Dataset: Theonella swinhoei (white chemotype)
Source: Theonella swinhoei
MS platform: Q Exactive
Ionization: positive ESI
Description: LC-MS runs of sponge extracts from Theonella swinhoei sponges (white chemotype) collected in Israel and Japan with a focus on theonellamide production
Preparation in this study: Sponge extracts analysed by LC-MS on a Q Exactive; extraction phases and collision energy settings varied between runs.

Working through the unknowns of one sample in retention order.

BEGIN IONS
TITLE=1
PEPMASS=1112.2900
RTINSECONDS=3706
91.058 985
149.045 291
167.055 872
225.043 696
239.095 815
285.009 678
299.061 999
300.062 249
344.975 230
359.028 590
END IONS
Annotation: Likely siloxane background ion.

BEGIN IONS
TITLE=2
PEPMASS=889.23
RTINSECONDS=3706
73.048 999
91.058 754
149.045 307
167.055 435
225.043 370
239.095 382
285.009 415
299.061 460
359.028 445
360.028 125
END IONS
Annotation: Likely siloxane background ion.

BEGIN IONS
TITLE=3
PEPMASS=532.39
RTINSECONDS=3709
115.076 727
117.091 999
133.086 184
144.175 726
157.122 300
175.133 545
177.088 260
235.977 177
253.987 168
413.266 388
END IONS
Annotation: By mass alone: 117.091 C6H13O2+, 115.076 C6H11O2+. Formula: undetermined. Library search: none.

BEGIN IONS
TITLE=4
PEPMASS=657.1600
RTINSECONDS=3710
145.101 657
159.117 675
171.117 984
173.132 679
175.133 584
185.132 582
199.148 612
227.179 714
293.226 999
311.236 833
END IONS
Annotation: Formula: undetermined. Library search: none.

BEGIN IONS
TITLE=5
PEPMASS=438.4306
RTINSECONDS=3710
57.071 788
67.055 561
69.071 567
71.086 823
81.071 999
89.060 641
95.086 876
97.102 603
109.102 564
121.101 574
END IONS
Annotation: By mass alone: 121.101 C9H13+, 109.102 C8H13+, 97.102 C7H13+, 95.086 C7H11+, 89.060 C4H9O2+, 81.071 C6H9+, 71.086 C5H11+, 69.071 C5H9+, 67.055 C5H7+, 57.071 C4H9+. Often a marker: 89.060 (polyethylene glycol unit); isomers are possible. Formula: undetermined. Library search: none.

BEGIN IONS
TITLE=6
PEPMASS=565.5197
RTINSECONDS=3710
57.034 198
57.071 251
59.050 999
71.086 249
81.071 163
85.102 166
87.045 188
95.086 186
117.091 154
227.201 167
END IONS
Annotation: By mass alone: 117.091 C6H13O2+, 95.086 C7H11+, 87.045 C4H7O2+, 85.102 C6H13+, 81.071 C6H9+, 71.086 C5H11+, 59.050 C3H7O+, 57.071 C4H9+, 57.034 C3H5O+. Formula: undetermined. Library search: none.

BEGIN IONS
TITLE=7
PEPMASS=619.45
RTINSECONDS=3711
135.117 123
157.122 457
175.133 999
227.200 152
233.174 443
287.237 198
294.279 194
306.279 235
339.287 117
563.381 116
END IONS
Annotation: By mass alone: 135.117 C10H15+. Formula: undetermined. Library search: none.

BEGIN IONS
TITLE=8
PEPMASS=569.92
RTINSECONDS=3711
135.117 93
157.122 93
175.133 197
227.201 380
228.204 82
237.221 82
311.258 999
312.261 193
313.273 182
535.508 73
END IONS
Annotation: Formula: undetermined. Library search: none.

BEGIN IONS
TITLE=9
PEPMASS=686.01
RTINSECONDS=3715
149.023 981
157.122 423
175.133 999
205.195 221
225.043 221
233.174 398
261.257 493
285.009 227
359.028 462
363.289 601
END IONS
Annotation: Formula: undetermined. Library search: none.

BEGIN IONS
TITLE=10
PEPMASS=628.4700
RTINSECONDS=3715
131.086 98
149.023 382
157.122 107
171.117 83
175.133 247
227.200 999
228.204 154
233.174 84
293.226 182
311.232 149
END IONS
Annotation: By mass alone: 131.086 C10H11+. Formula: undetermined. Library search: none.

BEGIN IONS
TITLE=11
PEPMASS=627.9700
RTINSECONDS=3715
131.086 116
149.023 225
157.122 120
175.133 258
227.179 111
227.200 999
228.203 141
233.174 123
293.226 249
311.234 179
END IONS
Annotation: Formula: undetermined. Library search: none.

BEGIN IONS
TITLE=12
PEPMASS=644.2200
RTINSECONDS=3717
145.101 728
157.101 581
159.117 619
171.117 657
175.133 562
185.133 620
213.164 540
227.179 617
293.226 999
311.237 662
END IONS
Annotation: Formula: undetermined. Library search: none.

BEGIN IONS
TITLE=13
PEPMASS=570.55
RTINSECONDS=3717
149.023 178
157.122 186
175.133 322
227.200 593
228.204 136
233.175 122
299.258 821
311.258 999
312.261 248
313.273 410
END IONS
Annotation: Formula: undetermined. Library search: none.

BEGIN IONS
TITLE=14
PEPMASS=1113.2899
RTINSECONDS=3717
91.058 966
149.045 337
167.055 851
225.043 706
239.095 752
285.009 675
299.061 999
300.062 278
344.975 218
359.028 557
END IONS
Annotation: Likely siloxane background ion.

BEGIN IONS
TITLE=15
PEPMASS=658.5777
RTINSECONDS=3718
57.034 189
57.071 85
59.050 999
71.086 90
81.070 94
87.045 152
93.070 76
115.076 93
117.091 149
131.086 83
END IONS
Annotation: By mass alone: 131.086 C10H11+, 117.091 C6H13O2+, 115.076 C6H11O2+, 93.070 C7H9+, 87.045 C4H7O2+, 81.070 C6H9+, 71.086 C5H11+, 59.050 C3H7O+, 57.071 C4H9+, 57.034 C3H5O+. Formula: undetermined. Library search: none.

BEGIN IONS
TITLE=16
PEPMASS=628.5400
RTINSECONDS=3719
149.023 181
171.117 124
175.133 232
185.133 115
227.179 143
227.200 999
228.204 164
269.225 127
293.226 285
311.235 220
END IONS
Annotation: Formula: undetermined. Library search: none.

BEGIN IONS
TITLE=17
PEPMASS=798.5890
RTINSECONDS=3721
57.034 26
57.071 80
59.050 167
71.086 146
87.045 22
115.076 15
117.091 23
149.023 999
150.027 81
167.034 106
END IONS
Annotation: By mass alone: 71.086 C5H11+, 59.050 C3H7O+, 57.071 C4H9+. Formula: undetermined. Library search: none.

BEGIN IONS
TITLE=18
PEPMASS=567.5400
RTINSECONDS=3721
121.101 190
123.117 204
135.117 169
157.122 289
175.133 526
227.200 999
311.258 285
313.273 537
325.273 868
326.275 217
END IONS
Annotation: By mass alone: 123.117 C9H15+, 121.101 C9H13+. Formula: undetermined. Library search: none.

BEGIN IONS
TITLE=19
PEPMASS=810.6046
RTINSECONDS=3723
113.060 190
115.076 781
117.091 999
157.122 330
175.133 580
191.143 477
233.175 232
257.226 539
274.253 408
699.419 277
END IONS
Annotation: By mass alone: 117.091 C6H13O2+, 115.076 C6H11O2+, 113.060 C6H9O2+. Formula: undetermined. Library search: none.

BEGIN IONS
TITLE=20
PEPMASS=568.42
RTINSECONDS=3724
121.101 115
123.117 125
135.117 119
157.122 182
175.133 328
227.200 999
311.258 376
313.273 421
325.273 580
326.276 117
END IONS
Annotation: By mass alone: 135.117 C10H15+, 123.117 C9H15+, 121.101 C9H13+. Formula: undetermined. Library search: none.

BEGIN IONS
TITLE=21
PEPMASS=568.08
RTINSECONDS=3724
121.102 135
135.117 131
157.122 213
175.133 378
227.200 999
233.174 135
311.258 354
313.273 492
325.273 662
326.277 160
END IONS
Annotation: By mass alone: 121.102 C9H13+. Formula: undetermined. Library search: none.

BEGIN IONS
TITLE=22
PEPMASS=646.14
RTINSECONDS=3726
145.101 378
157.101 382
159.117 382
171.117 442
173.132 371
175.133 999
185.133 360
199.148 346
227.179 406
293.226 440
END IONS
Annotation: By mass alone: 159.117 C12H15+, 157.101 C12H13+. Formula: undetermined. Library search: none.

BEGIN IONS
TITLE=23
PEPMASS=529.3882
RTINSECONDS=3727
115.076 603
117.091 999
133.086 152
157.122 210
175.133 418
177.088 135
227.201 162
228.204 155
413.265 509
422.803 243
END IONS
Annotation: By mass alone: 117.091 C6H13O2+, 115.076 C6H11O2+. Formula: undetermined. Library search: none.

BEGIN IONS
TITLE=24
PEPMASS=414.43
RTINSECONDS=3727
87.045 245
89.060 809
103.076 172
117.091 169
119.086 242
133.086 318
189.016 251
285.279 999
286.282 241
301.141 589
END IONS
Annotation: By mass alone: 119.086 C9H11+, 117.091 C6H13O2+, 103.076 C5H11O2+, 89.060 C4H9O2+, 87.045 C4H7O2+. Often a marker: 89.060 (polyethylene glycol unit); isomers are possible. Formula: undetermined. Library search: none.

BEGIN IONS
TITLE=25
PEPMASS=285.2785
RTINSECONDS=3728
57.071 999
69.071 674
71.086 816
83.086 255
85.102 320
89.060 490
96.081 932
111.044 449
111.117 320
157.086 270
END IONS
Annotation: By mass alone: 111.117 C8H15+, 89.060 C4H9O2+, 85.102 C6H13+, 83.086 C6H11+, 71.086 C5H11+, 69.071 C5H9+, 57.071 C4H9+. Often a marker: 89.060 (polyethylene glycol unit); isomers are possible. Formula: undetermined. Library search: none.

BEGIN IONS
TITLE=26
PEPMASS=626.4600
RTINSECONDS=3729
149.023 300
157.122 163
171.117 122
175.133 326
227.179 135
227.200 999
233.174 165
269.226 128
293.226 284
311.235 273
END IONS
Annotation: Formula: undetermined. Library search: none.

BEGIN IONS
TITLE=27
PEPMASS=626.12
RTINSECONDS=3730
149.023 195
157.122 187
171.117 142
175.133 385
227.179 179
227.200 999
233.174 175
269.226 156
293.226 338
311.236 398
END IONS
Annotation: Formula: undetermined. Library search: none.

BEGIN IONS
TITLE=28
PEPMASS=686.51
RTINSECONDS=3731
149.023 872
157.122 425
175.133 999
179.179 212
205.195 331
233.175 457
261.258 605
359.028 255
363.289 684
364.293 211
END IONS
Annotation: Formula: undetermined. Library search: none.

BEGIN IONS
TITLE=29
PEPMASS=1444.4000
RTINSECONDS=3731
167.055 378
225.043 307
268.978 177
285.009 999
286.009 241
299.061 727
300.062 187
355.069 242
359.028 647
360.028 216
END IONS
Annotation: Likely siloxane background ion.

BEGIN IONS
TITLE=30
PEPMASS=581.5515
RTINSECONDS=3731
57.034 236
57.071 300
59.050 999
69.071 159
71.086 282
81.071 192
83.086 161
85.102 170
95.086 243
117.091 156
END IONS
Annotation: By mass alone: 117.091 C6H13O2+, 95.086 C7H11+, 85.102 C6H13+, 83.086 C6H11+, 81.071 C6H9+, 71.086 C5H11+, 69.071 C5H9+, 59.050 C3H7O+, 57.071 C4H9+, 57.034 C3H5O+. Formula: undetermined. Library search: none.

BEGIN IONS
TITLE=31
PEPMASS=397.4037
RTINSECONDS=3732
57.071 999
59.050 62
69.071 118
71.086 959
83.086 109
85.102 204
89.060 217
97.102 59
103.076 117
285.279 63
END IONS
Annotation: By mass alone: 103.076 C5H11O2+, 97.102 C7H13+, 89.060 C4H9O2+, 85.102 C6H13+, 83.086 C6H11+, 71.086 C5H11+, 69.071 C5H9+, 59.050 C3H7O+, 57.071 C4H9+. Often a marker: 89.060 (polyethylene glycol unit); isomers are possible. Formula: undetermined. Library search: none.

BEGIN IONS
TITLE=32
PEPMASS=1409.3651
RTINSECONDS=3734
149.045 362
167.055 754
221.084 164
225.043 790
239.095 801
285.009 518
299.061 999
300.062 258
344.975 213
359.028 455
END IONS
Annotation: Likely siloxane background ion.

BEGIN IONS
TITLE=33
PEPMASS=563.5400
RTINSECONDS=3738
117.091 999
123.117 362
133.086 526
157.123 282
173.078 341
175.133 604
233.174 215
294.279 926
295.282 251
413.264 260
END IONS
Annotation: By mass alone: 123.117 C9H15+, 117.091 C6H13O2+. Formula: undetermined. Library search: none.

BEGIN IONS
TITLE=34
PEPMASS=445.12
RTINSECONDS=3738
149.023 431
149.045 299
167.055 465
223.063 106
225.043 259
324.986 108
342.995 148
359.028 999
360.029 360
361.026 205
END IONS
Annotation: Likely siloxane background ion.
